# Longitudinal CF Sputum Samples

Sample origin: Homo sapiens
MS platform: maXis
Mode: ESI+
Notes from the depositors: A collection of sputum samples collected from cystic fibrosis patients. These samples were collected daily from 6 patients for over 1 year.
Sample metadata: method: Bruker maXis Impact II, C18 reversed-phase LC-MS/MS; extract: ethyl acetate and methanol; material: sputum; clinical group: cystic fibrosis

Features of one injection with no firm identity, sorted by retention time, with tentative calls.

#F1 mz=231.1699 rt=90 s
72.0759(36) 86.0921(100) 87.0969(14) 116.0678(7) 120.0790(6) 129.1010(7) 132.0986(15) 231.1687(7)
Likely formula C11H22N2O3 ([M+H]+, ion C11H23N2O3+). Much of the strong signal is not assigned to this ion.

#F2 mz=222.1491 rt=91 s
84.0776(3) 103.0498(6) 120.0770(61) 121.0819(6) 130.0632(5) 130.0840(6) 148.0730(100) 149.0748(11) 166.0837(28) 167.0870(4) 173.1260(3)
Best ion formula, uncertain: C13H20NO2+. Much of the strong signal is not assigned to this ion.

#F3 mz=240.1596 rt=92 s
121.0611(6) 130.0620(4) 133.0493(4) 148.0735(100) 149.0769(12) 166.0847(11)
Best ion formula, uncertain: C13H22NO3+. Another ion of the same compound would help confirm this. Much of the strong signal is not assigned to this ion.

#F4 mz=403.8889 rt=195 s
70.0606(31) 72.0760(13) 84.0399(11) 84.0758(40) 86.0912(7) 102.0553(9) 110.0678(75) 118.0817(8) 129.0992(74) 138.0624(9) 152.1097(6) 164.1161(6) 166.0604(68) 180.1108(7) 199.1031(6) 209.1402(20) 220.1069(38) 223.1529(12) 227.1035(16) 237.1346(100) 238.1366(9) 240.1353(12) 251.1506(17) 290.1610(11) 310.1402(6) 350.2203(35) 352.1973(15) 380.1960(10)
By mass alone: 102.0553 C4H8NO2+.

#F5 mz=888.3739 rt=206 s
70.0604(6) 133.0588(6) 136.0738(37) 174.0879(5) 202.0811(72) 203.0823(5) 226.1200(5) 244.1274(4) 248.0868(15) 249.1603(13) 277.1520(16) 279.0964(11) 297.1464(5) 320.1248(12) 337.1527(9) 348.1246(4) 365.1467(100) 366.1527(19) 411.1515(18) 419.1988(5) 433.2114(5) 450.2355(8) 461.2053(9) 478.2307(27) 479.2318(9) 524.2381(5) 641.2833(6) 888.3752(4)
Likely formula C39H53N9O15 ([M+H]+, ion C39H54N9O15+). Estimated probability 0.81.
Ranked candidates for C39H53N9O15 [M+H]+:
  CC(C)CC(NC(=O)C(Cc1ccc(O)cc1)NC(=O)C(CC(N)=O)NC(=O)C(N)CO)C(=O)NC(Cc1ccc(O)cc1)C(=O)NC(CC(=O)O)C(=O)NC(CC(N)=O)C(=O)O (in silico) (0.15)
  other (0.85)
Fragment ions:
  888.3752 = precursor
  279.0964 = C13H15N2O5+
  277.1520 = C11H17N8O+
  249.1603 = C14H21N2O2+
  248.0868 = C8H14N3O6+
  202.0811 = C7H12N3O4+
  136.0738 = C6H8N4+•

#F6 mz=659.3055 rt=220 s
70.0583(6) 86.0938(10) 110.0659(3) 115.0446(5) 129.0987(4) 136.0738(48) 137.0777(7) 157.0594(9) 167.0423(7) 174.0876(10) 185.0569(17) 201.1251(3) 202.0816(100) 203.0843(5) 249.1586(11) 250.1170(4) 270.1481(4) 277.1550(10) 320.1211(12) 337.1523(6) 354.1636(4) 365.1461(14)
Likely formula C31H42N6O10 ([M+H]+, ion C31H43N6O10+). A better scan would help confirm this. Estimated probability 0.88.
Fragment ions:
  277.1550 = C15H21N2O3+
  249.1586 = C14H21N2O2+
  202.0816 = C7H12N3O4+
  185.0569 = C8H5N6+
  174.0876 = C6H12N3O3+
  136.0738 = C6H8N4+•

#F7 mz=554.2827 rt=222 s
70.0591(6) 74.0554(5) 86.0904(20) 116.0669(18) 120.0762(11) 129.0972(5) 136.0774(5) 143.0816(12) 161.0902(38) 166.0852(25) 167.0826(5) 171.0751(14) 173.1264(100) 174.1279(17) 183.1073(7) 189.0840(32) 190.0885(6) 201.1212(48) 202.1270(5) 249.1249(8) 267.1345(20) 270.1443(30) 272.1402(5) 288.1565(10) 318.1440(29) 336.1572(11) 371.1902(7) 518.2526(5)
Likely formula C25H39N5O9 ([M+H]+, ion C25H40N5O9+). Estimated probability 0.88.
Ranked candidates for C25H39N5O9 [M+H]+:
  CC(C)CC(NC(=O)C(N)CO)C(=O)NC(CO)C(=O)NC(C(=O)NC(Cc1ccccc1)C(=O)O)C(C)O (in silico) (0.07)
  CCC(C)C(NC(=O)C(N)CO)C(=O)NC(CO)C(=O)NC(C(=O)NC(Cc1ccccc1)C(=O)O)C(C)O (in silico) (0.04)
  other (0.89)
Fragment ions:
  371.1902 = C16H27N4O6+
  336.1572 = C18H24O6+•
  318.1440 = C16H20N3O4+
  270.1443 = C12H20N3O4+
  267.1345 = C13H19N2O4+
  183.1073 = C4H15N4O4+
  171.0751 = C7H11N2O3+
  166.0852 = C9H12NO2+
  143.0816 = C6H11N2O2+
  120.0762 = C3H10N3O2+

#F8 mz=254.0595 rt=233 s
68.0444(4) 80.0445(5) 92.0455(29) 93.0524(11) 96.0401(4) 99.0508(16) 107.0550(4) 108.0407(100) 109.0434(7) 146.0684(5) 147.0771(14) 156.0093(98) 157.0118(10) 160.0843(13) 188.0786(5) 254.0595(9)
The ion is C10H12N3O3S+. A better scan would help confirm this.

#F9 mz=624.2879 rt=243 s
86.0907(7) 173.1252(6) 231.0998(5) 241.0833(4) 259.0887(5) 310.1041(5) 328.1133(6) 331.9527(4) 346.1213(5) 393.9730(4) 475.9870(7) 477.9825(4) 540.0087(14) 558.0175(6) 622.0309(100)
Likely formula C28H41N5O11 ([M+H]+, ion C28H42N5O11+). Much of the strong signal is not assigned to this ion.

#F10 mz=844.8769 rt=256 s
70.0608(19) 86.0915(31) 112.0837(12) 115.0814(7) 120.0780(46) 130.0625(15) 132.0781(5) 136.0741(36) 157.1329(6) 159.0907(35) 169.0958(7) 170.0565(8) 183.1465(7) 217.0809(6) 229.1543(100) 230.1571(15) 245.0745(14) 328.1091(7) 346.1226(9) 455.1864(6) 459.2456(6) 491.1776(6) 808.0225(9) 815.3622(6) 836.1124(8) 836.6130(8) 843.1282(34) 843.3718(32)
By mass alone: 159.0907 C10H11N2+.

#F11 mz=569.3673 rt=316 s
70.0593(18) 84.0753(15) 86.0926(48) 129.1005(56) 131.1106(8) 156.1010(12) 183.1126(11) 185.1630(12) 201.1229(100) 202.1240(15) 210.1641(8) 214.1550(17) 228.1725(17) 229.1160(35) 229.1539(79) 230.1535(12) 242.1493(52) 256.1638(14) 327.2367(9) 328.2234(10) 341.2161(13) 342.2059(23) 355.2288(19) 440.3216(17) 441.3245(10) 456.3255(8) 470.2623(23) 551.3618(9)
Likely formula C27H48N6O7 ([M+H]+, ion C27H49N6O7+). Estimated probability 0.70.
Fragment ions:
  440.3216 = C22H42N5O4+
  355.2288 = C12H31N6O6+
  341.2161 = C16H29N4O4+
  327.2367 = C16H31N4O3+
  242.1493 = C11H20N3O3+
  230.1535 = C15H20NO+
  229.1539 = C11H21N2O3+
  229.1160 = C8H15N5O3+•
  214.1550 = C10H20N3O2+
  201.1229 = C9H17N2O3+
  183.1126 = C9H15N2O2+
  156.1010 = C8H14NO2+

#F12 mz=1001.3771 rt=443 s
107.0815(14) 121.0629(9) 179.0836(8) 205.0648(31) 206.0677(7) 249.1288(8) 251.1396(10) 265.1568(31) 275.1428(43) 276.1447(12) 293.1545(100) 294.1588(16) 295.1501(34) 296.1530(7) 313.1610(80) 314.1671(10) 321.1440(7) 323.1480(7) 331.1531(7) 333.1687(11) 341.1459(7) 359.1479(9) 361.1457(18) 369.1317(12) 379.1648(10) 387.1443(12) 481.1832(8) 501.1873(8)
Best ion formula, uncertain: C50H63F6O10S2+. Estimated probability 0.82.
Ranked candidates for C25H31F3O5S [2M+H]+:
  Fluticasone propionate, CCC(=O)OC1(C(=O)SCF)C(C)CC2C3CC(F)C4=CC(=O)C=CC4(C)C3(F)C(O)CC21C (0.30)
  CCC(=O)OC1(C(=O)SCF)C(CF)CC2C3CCC4=CC(=O)C=CC4(C)C3(F)C(O)CC21C (0.04)
  other (0.66)
Fragment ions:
  379.1648 = C25H22F3+
  341.1459 = C14H29O5S2+
  265.1568 = C19H21O+

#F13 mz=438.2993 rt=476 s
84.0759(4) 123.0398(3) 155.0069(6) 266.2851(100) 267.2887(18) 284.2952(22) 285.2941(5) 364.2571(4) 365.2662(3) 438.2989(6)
Best ion formula, uncertain: C21H45NO6P+. Another ion of the same compound would help confirm this.

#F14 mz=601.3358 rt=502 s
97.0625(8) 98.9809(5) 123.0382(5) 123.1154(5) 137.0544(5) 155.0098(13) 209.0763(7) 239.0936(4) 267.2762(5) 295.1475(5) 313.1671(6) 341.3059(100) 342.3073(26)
A weak lead: LPI 18:0, C27H53O12P, [M+H]+. Another ion of the same compound would help confirm this. Estimated probability 0.65.
Fragment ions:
  341.3059 = C21H41O3+
  295.1475 = C23H19+
  155.0098 = C3H8O5P+

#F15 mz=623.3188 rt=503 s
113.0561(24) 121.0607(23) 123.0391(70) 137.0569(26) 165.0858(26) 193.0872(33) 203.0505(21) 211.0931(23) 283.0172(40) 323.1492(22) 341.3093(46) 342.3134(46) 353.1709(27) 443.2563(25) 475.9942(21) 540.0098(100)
Best ion formula, uncertain: C27H53NaO12P+. A better scan would help confirm this.

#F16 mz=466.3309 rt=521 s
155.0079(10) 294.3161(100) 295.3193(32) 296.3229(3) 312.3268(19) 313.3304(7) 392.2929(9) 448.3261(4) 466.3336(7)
A weak lead: LPE O-18:1, C23H48NO6P, [M+H]+. Another ion of the same compound would help confirm this. Estimated probability 0.63.
Fragment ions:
  392.2929 = C20H43NO4P+ (loss of C3H6O2)
  312.3268 = C20H42NO+
  294.3161 = C20H40N+

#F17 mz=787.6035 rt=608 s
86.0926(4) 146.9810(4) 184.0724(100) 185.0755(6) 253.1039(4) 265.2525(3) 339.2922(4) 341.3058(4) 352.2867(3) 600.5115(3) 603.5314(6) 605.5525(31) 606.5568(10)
Best ion formula, uncertain: C44H85NO8P+. What was isolated is the M+1 isotope of that ion. Estimated probability 0.82.

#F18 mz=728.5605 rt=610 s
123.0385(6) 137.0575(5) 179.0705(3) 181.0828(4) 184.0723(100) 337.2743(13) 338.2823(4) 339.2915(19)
The ion is C41H79NO7P+. Likely class: Glycerophospholipids. A better scan would help confirm this. Estimated probability 0.98.
Fragment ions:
  339.2915 = C24H37N+•
  337.2743 = C21H37O3+
  184.0723 = C5H15NO4P+

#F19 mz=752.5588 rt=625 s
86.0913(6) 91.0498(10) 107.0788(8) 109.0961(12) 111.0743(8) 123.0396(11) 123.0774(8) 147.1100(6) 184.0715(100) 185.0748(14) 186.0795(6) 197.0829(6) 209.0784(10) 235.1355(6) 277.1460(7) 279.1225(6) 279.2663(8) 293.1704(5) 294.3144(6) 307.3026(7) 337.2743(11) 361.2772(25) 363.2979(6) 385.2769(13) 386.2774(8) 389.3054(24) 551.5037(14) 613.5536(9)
The ion is C43H79NO7P+. A better scan would help confirm this.
